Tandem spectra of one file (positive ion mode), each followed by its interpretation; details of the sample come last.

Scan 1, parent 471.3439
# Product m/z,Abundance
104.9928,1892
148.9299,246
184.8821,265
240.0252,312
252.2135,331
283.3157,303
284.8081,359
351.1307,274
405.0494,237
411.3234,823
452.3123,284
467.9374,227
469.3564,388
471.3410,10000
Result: Losses from the precursor: C2H4O2 to 411.3234. Formula: undetermined. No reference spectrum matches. RT = 13.2 min

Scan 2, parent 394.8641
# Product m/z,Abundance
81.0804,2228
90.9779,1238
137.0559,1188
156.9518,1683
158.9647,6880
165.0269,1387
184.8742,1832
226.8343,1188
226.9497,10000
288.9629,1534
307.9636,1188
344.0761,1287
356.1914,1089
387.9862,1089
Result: Likely inorganic or metal-containing ion. (p = 0.65). RT = 14.4 min

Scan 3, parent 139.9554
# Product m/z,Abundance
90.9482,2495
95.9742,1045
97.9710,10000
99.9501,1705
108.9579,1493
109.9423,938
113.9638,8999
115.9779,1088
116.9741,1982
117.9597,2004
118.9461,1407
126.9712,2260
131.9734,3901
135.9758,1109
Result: Likely inorganic or metal-containing ion. (p = 0.80). RT = 15.0 min

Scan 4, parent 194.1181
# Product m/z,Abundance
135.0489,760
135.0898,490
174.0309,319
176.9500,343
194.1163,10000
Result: Best ion formula, uncertain: C11H16NO2+. A better scan would help confirm this. RT = 11.5 min

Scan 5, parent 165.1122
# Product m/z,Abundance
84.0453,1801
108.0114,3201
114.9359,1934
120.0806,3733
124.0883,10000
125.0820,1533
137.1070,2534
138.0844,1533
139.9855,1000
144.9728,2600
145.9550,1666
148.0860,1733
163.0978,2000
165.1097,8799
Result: Losses from the precursor: NH3 to 148.0860. Small ions: 148.0860 C8H10N3+, 137.1070 C8H13N2+, 120.0806 C8H10N+. Possible markers: 120.0806 (phenylalanine immonium). Formula: undetermined. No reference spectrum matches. RT = 13.8 min

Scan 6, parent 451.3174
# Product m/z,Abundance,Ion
85.1007,984,C6H13+
123.1153,788,
124.0472,700,
127.0133,678,
138.1364,700,
155.0099,4158,C3H8O5P+
170.0910,766,
183.0408,10000,C5H12O5P+
307.2969,744,C21H39O+ (loss of C2H9O5P)
387.2318,1006,
387.6823,897,
430.3802,744,
449.3363,788,
451.3192,1400,precursor
Result: A weak lead: LPA O-20:1, C23H47O6P, [M+H]+. A better scan would help confirm this. (p = 0.55). RT = 11.4 min

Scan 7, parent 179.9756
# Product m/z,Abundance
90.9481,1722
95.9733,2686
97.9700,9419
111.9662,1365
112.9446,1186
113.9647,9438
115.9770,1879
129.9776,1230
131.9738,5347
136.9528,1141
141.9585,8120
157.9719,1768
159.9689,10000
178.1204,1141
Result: Likely inorganic or metal-containing ion. (p = 0.65). RT = 15.0 min

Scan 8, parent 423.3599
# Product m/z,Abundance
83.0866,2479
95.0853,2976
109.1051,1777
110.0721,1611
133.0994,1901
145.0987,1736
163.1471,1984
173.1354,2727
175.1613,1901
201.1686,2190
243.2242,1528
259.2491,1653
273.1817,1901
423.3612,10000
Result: Best ion formula, uncertain: C30H47O+. Much of the strong signal is not assigned to this ion. RT = 11.5 min

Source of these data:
Sample origin: Mus musculus
Acquired on: maXis
Preparation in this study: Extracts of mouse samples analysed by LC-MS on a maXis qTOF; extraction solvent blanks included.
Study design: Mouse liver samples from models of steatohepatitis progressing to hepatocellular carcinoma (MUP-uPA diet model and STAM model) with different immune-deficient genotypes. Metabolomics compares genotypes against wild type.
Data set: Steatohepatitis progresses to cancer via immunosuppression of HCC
